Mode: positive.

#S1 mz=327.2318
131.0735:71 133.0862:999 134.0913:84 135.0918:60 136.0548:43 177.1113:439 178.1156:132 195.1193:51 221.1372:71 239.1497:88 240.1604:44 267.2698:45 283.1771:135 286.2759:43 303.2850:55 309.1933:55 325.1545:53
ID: Best ion formula, uncertain: C22H31O2+. Another ion of the same compound would help confirm this. Much of the strong signal is not assigned to this ion. tR 2.3 min.

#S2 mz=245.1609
97.1004:137[C7H13+ (C3H8N4O3 lost)] 107.0862:135[C8H11+ (C2H10N4O3 lost)] 108.0892:69 111.0820:78 121.0854:69[C5H13O3+ (C5H8N4 lost)] 125.0963:850[C8H13O+ (C2H8N4O2 lost)] 135.0808:125 137.1038:65 143.1067:149[C8H15O2+ (C2H6N4O lost)] 153.0894:178 163.1104:118 171.1014:999 172.1050:131 181.1241:92 189.1120:856 190.1149:98 191.1086:63 214.0838:61 227.1279:835 228.1305:294 229.1275:71[C9H17N4O3+ (CH4 lost)] 237.0936:63
ID: Best ion formula, uncertain: C10H21N4O3+. The call may need more than this one scan. tR 3.0 min.

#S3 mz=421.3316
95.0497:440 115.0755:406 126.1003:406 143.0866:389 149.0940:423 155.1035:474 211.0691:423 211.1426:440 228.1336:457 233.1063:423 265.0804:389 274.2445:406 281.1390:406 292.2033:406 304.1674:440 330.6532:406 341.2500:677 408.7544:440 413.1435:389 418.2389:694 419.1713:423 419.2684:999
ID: Best ion formula, uncertain: C26H45O4+. tR 4.5 min.

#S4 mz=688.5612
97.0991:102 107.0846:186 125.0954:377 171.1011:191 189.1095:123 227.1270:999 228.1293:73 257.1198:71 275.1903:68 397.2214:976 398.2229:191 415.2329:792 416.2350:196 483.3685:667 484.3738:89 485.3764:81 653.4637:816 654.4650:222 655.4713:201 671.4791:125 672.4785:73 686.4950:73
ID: Best ion formula, uncertain: C39H79NO6P+. Another ion of the same compound would help confirm this. Much of the strong signal is not assigned to this ion. tR 8.3 min.

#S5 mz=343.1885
105.0329:430[C7H5O+] 107.9672:54 119.0896:77 126.0690:54 129.9900:60 149.0550:54 162.9034:63 163.0750:999[C10H11O2+ (C4H21O5P lost)] 164.0774:137 177.0466:65 191.0646:60 253.1975:57 311.2188:54 327.1951:54 341.2719:71
ID: Best ion formula, uncertain: C14H32O7P+. The call may need more than this one scan. tR 9.3 min.
Chance of each structure for C14H31O7P [M+H]+: bis(2-butoxyethyl) 2-hydroxyethyl phosphate, CCCCOCCOP(=O)(OCCO)OCCOCCCC (10%) | none of these (90%)

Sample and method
Source: Homo sapiens
Acquired on: maXis
Material: skin swab
Study: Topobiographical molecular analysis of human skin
